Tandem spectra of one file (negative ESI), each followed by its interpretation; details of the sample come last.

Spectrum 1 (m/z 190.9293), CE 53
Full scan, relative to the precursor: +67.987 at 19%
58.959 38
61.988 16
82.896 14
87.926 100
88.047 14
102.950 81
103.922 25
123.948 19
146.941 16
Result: Likely inorganic or metal-containing ion. Retention 17.2 min.

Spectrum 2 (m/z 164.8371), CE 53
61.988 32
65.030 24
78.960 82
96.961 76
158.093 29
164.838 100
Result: Likely inorganic or metal-containing ion. This scan alone may not settle the call. Retention 17.2 min.

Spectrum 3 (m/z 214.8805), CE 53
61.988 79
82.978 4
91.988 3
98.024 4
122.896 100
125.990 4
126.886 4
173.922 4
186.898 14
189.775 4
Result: Likely inorganic or metal-containing ion. Retention 17.2 min.

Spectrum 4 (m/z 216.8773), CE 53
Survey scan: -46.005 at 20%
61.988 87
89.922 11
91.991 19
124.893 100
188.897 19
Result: Likely inorganic or metal-containing ion. Retention 17.2 min.

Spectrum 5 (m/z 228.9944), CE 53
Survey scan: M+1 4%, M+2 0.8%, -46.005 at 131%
68.996 100 CF3-
112.987 28
182.990 7 C3HF6O2- loss of CH2O2
Result: Tentative composition C4H3F6O4-. Retention 17.3 min.

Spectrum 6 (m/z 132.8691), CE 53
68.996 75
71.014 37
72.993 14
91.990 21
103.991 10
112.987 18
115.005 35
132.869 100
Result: No annotation. The spectrum may be mixed. Retention 17.3 min.

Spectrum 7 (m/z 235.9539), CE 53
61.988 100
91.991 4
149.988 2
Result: Formula candidates: C5H3ClN3O4S- (64% of fragment height). Retention 17.3 min.

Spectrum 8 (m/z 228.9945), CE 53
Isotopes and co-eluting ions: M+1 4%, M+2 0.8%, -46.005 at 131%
53.982 4
61.988 4
68.996 100 CF3-
69.999 31
77.971 4
112.987 16
113.990 15
114.009 5
183.993 9
185.894 5
Result: Ion formula C4H3F6O4-; adduct and structure open. Likely class: Organooxygen compounds. This scan alone may not settle the call. Retention 17.3 min.

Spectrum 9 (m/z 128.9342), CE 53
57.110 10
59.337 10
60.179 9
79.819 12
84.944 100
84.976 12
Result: Likely inorganic or metal-containing ion. This scan alone may not settle the call. Retention 17.3 min.

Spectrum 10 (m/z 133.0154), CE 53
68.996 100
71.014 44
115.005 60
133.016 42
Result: Tentative composition C5HN4O-. This scan alone may not settle the call. The spectrum may be mixed. Retention 17.3 min.

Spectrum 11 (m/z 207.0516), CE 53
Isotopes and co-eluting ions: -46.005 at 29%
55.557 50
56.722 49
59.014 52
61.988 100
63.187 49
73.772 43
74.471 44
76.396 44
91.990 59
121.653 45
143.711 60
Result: Tentative composition C7H11O7-. This scan alone may not settle the call. Much of the strong signal is not assigned to this ion. Retention 17.4 min.

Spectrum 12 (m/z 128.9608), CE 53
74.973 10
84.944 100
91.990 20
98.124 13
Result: Likely inorganic or metal-containing ion. The spectrum may be mixed. Retention 17.4 min.

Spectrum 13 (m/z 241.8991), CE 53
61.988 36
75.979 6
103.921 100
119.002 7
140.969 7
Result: Likely inorganic or metal-containing ion. Retention 17.4 min.

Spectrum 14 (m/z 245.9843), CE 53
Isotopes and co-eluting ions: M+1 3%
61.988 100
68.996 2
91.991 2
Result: Formula candidates: C4H9NO7PS- (77% of fragment height). Retention 17.6 min.

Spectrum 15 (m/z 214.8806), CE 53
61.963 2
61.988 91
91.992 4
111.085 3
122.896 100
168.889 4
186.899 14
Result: Likely inorganic or metal-containing ion. Retention 17.6 min.

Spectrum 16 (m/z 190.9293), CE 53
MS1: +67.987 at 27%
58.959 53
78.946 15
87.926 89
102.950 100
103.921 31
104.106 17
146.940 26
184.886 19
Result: Likely inorganic or metal-containing ion. Retention 17.6 min.

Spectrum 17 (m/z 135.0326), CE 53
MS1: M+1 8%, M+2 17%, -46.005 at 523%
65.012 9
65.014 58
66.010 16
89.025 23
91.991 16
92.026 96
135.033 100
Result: Neutral losses: HNCO to 92.026. Fragments with one fitting formula: 92.026 C4H2N3-. Retention 17.6 min.

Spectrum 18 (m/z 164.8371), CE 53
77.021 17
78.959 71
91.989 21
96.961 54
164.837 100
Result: Likely inorganic or metal-containing ion. This scan alone may not settle the call. Retention 17.6 min.

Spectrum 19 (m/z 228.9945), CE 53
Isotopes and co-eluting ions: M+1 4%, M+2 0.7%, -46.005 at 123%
68.996 100 CF3-
112.987 32
182.989 8 C3HF6O2- loss of CH2O2
Result: Tentative composition C4H3F6O4-. Retention 17.6 min.

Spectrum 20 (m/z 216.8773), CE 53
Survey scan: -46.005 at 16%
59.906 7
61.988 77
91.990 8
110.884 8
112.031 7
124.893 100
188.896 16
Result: Likely inorganic or metal-containing ion. Retention 17.6 min.

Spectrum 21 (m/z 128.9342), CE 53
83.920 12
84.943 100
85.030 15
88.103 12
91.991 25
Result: Neutral losses: CO2 to 84.943. Retention 17.7 min.

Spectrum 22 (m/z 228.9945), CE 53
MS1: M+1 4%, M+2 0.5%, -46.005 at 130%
68.996 100 CF3-
69.999 33
112.987 13
113.990 13
Result: Ion formula C4H3F6O4-; adduct and structure open. Likely class: Organooxygen compounds. This scan alone may not settle the call. Retention 17.7 min.

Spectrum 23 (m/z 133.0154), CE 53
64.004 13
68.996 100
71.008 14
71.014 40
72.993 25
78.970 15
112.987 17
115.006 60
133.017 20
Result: Tentative composition C5HN4O-. This scan alone may not settle the call. Much of the strong signal is not assigned to this ion. The spectrum may be mixed. Retention 17.7 min.

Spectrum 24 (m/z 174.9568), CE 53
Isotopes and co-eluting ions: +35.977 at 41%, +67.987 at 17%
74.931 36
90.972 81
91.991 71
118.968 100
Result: Likely inorganic or metal-containing ion. This scan alone may not settle the call. Retention 17.7 min.

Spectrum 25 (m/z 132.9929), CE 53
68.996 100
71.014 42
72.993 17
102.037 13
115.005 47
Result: Fragments with one fitting formula: 71.014 C3H3O2-. The spectrum may be mixed. Retention 17.8 min.

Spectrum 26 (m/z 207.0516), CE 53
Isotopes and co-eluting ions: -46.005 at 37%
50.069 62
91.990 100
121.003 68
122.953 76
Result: Tentative composition C7H11O7-. This scan alone may not settle the call. Much of the strong signal is not assigned to this ion. Retention 17.8 min.

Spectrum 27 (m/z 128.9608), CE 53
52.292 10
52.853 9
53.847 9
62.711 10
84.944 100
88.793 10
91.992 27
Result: Likely inorganic or metal-containing ion. This scan alone may not settle the call. The spectrum may be mixed. Retention 17.9 min.

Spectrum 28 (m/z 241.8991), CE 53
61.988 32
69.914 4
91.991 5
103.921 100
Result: Likely inorganic or metal-containing ion. This scan alone may not settle the call. Retention 17.9 min.

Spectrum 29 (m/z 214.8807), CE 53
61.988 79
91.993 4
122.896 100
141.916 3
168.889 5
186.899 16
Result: Likely inorganic or metal-containing ion. Retention 18.0 min.

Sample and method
Instrument: Thermo Q Exactive Orbitrap
Run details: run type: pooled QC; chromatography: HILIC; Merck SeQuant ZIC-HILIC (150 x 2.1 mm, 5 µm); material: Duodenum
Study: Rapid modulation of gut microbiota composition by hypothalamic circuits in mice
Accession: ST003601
